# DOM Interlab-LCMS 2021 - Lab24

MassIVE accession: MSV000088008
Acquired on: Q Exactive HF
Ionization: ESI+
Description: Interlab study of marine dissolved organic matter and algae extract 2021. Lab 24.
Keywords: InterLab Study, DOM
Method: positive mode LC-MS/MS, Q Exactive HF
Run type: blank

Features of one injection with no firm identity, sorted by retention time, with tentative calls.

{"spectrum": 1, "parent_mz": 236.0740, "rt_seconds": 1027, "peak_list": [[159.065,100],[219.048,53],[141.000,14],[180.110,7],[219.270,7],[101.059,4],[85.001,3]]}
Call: Composition C12H14NO2S+; not identified further. A better scan would help confirm this.

{"spectrum": 2, "parent_mz": 183.1016, "rt_seconds": 1028, "peak_list": [[105.034,100,"C7H5O+ (C3H10O2 lost)"],[95.086,14,"C7H11+ (C3H4O3 lost)"],[123.117,13],[183.101,11,"C10H15O3+ precursor"],[123.080,9,"C8H11O+ (C2H4O2 lost)"],[98.984,9],[165.091,9,"C10H13O2+ (H2O lost)"],[165.128,8],[109.101,8,"C8H13+ (C2H2O3 lost)"],[137.133,8],[127.015,7],[147.117,7],[131.974,7],[113.964,7],[137.096,7,"C9H13O+ (CH2O2 lost)"],[81.070,6,"C6H9+ (C4H6O3 lost)"],[159.969,6],[155.047,4],[119.086,4],[95.049,3],[121.101,3],[67.054,3],[113.096,3],[105.070,3],[107.086,3],[99.044,3],[147.080,3],[165.164,2]]}
Call: Likely formula C10H14O3 ([M+H]+, ion C10H15O3+). Confidence 0.82.

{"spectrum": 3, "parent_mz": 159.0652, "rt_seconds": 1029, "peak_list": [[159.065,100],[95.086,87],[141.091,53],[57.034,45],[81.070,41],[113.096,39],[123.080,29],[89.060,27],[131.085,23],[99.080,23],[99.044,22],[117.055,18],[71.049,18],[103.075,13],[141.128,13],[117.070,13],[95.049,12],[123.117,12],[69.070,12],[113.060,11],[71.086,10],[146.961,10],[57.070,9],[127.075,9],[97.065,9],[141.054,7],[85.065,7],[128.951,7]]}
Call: Composition C7H11O4+; not identified further. May be an in-source fragment.

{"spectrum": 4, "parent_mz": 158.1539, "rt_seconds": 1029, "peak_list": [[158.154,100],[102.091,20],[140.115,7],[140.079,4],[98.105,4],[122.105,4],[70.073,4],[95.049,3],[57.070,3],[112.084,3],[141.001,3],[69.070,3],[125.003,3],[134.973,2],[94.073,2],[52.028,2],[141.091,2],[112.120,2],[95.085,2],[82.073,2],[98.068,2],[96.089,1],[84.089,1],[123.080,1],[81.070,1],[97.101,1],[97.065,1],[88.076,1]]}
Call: Composition C9H20NO+; not identified further.

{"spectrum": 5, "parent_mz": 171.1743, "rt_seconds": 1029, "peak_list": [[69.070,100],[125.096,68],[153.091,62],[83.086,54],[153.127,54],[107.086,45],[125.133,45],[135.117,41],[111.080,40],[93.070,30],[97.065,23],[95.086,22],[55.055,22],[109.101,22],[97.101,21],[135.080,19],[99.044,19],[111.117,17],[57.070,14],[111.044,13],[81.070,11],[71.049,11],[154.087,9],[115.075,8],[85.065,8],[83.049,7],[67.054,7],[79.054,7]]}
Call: Likely formula C11H22O ([M+H]+, ion C11H23O+).

{"spectrum": 6, "parent_mz": 221.1900, "rt_seconds": 1031, "peak_list": [[203.180,100,"C15H23+ (H2O lost)"],[193.159,44,"C13H21O+ (C2H4 lost)"],[221.190,38,"C15H25O+ precursor"],[165.091,35],[161.096,28],[175.148,26,"C13H19+ (C2H6O lost)"],[137.096,24,"C9H13O+ (C6H12 lost)"],[111.081,24,"C7H11O+ (C8H14 lost)"],[109.101,20,"C8H13+ (C7H12O lost)"],[153.091,18],[121.065,14,"C8H9O+ (C7H16 lost)"],[57.070,14,"C4H9+ (C11H16O lost)"],[95.086,13,"C7H11+ (C8H14O lost)"],[133.101,13,"C10H13+ (C5H12O lost)"],[147.117,11,"C11H15+ (C4H10O lost)"],[107.086,10,"C8H11+ (C7H14O lost)"],[121.101,10,"C9H13+ (C6H12O lost)"],[119.086,10,"C9H11+ (C6H14O lost)"],[161.133,9,"C12H17+ (C3H8O lost)"],[203.143,9],[142.996,8],[83.086,7,"C6H11+ (C9H14O lost)"],[109.065,6,"C7H9O+ (C8H16 lost)"],[95.049,6,"C6H7O+ (C9H18 lost)"],[190.116,6],[81.070,5,"C6H9+ (C9H16O lost)"],[123.117,5,"C9H15+ (C6H10O lost)"],[123.081,5,"C8H11O+ (C7H14 lost)"]]}
Call: Likely formula C15H24O ([M+H]+, ion C15H25O+). Confidence 0.85.
Structure candidates for C15H24O [M+H]+, most likely first: b-Caryophyllene oxide, C=C1CCC2OC2(C)CCC2C1CC2(C)C 17% | .alpha.-Cedr-8(15)ene-9-ol, C=C1C(O)CC23CC1C(C)(C)C2CCC3C 4% | something else 79%

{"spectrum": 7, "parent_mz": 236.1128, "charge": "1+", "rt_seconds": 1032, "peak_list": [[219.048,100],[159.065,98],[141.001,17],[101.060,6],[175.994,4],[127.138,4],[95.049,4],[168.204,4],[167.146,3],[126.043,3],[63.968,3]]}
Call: [M+NH4]+ of C9H14O6; best candidate, uncertain: triacetin, CC(=O)OCC(COC(C)=O)OC(C)=O.

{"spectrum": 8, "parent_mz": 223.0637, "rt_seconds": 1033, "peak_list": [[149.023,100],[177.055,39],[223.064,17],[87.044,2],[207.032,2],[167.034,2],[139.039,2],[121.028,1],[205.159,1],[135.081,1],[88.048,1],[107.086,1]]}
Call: Likely calcium adduct ion: CaC10H15O3+. Confidence 0.57.
